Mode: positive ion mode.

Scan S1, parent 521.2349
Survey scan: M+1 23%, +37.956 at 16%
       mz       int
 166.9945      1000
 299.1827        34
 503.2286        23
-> Candidate ion formulas, none certain: C25H38NaO10+, score 0.33. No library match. Observed at 28.2 min. CE 35.

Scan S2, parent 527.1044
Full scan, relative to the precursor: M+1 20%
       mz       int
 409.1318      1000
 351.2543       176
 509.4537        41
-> Candidate ion formulas, none certain: C23H27O10S2+, score 0.13. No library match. Observed at 28.4 min. CE 35.

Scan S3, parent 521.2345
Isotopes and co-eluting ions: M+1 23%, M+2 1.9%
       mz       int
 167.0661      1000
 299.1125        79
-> Candidate ion formulas, none certain: C22H37N2O12+, score 0.30. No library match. Observed at 28.4 min. CE 35.

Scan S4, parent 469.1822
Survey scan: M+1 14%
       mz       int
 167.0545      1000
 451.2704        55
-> Candidate ion formulas, none certain: C21H29N2O10+, score 0.19; C24H30NaO8+, score 0.13. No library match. Observed at 28.5 min. CE 35.

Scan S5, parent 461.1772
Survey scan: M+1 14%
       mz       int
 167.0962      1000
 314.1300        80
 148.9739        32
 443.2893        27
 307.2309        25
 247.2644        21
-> Candidate ion formulas, none certain: C23H30ClN4O2S+, score 0.09. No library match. Observed at 28.7 min. CE 35.

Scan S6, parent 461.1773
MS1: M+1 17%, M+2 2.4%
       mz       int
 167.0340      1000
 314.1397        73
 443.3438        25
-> Candidate ion formulas, none certain: C19H29N2O11+, score 0.37; C20H33N2O6S2+, score 0.16. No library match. Observed at 28.8 min. CE 35.

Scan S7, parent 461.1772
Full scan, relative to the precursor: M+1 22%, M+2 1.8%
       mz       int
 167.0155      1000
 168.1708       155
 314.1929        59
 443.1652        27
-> Candidate ion formulas, none certain: C23H30ClN4O2S+, score 0.09. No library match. Observed at 28.9 min. CE 35.

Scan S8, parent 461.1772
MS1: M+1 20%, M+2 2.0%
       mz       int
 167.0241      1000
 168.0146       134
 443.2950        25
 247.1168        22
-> Candidate ion formulas, none certain: C19H29N2O11+, score 0.41. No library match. Observed at 29.0 min. CE 35.

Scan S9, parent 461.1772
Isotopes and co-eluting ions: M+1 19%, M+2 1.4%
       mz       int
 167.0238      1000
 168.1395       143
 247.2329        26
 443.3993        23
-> Candidate ion formulas, none certain: C19H29N2O11+, score 0.13. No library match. Observed at 29.0 min. CE 35.

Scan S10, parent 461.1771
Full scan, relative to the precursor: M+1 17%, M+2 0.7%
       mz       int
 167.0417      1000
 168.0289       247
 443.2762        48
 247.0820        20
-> Formula: undetermined. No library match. Observed at 29.1 min. CE 35.

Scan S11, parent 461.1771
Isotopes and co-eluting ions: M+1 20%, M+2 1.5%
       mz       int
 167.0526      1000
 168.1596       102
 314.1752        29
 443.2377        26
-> Formula: undetermined. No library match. Observed at 29.1 min. CE 35.

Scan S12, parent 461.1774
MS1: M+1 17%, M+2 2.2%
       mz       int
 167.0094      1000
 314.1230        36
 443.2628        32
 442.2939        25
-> Candidate ion formulas, none certain: C19H29N2O11+, score 0.24. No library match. Observed at 29.2 min. CE 35.

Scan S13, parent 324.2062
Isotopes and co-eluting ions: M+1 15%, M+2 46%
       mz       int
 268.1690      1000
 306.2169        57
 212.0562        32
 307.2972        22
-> Candidate ion formulas, none certain: C20H26N3O+, score 0.60. Top candidate: [M+H]+ of C20H25N3O. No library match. Observed at 29.5 min. CE 35.

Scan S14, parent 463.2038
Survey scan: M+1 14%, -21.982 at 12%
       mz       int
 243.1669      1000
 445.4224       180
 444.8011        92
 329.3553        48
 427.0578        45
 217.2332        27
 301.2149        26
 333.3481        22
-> Candidate ion formulas, none certain: C25H30F3N2OS+, score 0.31. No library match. Observed at 30.1 min. CE 35.

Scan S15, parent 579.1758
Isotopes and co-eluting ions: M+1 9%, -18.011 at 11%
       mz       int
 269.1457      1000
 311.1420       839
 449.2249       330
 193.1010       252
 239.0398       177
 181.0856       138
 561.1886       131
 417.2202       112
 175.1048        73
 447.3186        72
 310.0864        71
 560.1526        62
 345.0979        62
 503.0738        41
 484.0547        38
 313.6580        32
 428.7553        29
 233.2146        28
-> Formula: undetermined. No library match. Observed at 30.5 min. CE 35.

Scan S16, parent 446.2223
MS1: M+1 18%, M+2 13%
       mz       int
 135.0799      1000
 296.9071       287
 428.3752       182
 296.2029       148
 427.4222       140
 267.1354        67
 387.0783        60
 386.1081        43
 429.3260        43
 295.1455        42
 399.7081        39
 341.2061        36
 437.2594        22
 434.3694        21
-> Formula: undetermined. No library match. Observed at 31.3 min. CE 35.

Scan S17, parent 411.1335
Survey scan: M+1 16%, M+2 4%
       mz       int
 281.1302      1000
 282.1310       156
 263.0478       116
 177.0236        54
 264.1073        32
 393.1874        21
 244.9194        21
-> Candidate ion formulas, none certain: C17H23N4O6S+, score 0.42. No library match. Observed at 31.5 min. CE 35.

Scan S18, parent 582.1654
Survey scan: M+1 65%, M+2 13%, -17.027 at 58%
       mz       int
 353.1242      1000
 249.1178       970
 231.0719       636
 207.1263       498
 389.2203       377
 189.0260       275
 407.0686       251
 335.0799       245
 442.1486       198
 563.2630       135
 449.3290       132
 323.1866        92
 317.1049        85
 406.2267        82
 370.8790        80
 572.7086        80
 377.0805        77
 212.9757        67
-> Formula: undetermined. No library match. Observed at 31.7 min. CE 35.

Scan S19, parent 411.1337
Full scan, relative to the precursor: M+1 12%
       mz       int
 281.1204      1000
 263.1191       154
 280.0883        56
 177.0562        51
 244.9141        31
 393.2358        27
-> Candidate ion formulas, none certain: C25H19N2O4+, score 0.58; C17H23N4O6S+, score 0.15. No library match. Observed at 31.8 min. CE 35.

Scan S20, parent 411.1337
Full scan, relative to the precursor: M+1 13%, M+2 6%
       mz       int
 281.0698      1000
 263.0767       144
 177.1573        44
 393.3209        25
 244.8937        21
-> Candidate ion formulas, none certain: C16H29O8P2+, score 0.25. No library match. Observed at 31.8 min. CE 35.

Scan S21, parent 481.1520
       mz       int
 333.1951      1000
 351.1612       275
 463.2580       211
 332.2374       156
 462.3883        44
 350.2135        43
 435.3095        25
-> Candidate ion formulas, none certain: C25H26N2O6P+, score 0.25. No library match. The spectrum may be mixed. Observed at 31.9 min. CE 35.

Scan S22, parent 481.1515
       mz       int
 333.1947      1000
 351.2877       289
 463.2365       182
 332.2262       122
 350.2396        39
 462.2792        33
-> Candidate ion formulas, none certain: C25H26N2O6P+, score 0.12. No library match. The spectrum may be mixed. Observed at 32.1 min. CE 35.

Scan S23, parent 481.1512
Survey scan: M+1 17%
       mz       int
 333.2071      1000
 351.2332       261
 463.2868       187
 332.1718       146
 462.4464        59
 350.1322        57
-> Candidate ion formulas, none certain: C25H26FN4OS2+, score 0.13. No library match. Observed at 32.1 min. CE 35.

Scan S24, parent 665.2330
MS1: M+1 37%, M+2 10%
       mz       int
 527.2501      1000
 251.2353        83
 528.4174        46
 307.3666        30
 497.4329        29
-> Candidate ion formulas, none certain: C30H43NaO13P+, score 0.28. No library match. Observed at 32.4 min. CE 35.

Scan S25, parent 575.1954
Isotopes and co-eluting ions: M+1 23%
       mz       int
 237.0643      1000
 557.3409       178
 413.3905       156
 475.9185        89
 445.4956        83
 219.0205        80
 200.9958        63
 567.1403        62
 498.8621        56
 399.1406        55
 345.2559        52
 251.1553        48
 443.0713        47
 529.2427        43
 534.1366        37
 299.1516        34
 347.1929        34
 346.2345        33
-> Candidate ion formulas, none certain: C19H36N4O14P+, score 0.12. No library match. Observed at 33.2 min. CE 35.

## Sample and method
Listed for the study as a whole: Petroselinum crispum, blank sample
MS platform: LTQ-FT (Thermo Fisher Scientific)
This injection: cultivar: Paramount; organism: Petroselinum crispum; treatment: cultivation shelf grown, 15N labeled
Dataset: LC-MS analysis of parsley
